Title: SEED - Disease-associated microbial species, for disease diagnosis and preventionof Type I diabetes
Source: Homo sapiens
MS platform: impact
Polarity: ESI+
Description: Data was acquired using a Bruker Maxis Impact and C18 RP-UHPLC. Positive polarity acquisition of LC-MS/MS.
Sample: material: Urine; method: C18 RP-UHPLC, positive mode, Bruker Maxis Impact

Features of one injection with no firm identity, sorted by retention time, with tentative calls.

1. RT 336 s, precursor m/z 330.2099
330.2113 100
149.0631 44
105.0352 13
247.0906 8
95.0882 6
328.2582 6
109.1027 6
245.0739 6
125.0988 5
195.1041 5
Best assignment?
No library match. Candidate ion formulas, none certain: C17H32NO3S+ (55% of fragment height). Small ions: 109.1027 C8H13+.

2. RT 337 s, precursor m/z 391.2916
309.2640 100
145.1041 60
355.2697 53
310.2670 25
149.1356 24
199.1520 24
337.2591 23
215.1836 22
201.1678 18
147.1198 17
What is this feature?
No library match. Formula: undetermined. Neutral losses: 2 H2O to 355.2697, 3 H2O to 337.2591.

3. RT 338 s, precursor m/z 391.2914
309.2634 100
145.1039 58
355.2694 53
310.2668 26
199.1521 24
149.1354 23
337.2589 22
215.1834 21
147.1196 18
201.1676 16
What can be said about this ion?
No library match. Formula: undetermined. Neutral losses: 2 H2O to 355.2694, 3 H2O to 337.2589.

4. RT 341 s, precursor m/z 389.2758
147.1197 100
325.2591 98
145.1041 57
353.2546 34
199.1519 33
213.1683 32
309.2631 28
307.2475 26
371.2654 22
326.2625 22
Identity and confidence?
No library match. Formula: undetermined. Neutral losses: H2O to 371.2654, 2 H2O to 353.2546, CH2O2 + H2O to 325.2591.

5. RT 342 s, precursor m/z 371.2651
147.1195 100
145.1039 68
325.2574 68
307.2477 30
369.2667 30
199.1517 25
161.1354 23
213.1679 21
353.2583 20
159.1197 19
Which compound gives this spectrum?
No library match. Candidate ion formulas, none certain: C21H39O3S+ (90% of fragment height). Neutral losses: CH2O2 to 325.2574, CH2O2 + H2O to 307.2477.

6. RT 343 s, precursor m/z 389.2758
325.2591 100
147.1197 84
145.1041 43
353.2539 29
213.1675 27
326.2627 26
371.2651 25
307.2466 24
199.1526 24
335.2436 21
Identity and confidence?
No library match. Formula: undetermined. Neutral losses: H2O to 371.2651, 2 H2O to 353.2539, 3 H2O to 335.2436, CH2O2 + H2O to 325.2591.

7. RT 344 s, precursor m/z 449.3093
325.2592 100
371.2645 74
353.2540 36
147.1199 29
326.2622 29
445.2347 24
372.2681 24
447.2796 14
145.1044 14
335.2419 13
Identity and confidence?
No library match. Candidate ion formulas, none certain: C27H45O3S+ (80% of fragment height). Neutral losses: C6H6 to 371.2645.

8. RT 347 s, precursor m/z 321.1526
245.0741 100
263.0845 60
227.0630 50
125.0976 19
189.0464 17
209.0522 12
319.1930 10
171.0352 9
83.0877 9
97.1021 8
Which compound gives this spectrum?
Reads as metal adduct ion. (p = 0.56)

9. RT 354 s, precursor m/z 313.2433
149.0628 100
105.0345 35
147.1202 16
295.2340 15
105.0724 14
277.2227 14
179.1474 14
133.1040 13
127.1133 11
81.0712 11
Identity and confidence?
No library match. Formula: undetermined. Neutral losses: H2O to 295.2340, 2 H2O to 277.2227. Small ions: 81.0712 C6H9+.

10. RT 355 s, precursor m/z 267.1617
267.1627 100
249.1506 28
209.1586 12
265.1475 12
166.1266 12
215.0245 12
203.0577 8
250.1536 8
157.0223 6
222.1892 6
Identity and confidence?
The ion is C15H23O4+. A better scan would help confirm this.

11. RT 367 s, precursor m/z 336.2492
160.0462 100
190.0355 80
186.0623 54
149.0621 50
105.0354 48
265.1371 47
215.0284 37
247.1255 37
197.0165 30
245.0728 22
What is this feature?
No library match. Formula: undetermined.

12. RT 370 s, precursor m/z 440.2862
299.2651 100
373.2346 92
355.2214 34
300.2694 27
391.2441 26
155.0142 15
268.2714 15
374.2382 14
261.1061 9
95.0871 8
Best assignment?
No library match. Formula: undetermined. Neutral losses: C2H8NO4P to 299.2651. Small ions: 95.0871 C7H11+.

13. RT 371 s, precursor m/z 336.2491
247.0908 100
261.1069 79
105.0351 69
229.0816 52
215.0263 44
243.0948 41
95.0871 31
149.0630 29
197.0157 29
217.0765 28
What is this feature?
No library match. Formula: undetermined. Small ions: 95.0871 C7H11+.

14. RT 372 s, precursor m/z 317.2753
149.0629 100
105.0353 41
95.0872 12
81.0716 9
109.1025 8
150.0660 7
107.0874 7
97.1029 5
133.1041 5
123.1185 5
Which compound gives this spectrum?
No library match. Formula: undetermined. Small ions: 109.1025 C8H13+, 107.0874 C8H11+, 97.1029 C7H13+, 95.0872 C7H11+, 81.0716 C6H9+.

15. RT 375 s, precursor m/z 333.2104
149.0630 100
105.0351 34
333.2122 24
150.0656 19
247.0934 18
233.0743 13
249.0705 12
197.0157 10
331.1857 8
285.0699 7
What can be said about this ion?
Ion formula probably C20H29O4+. A better scan would help confirm this. Much of the strong signal is not assigned to this ion.
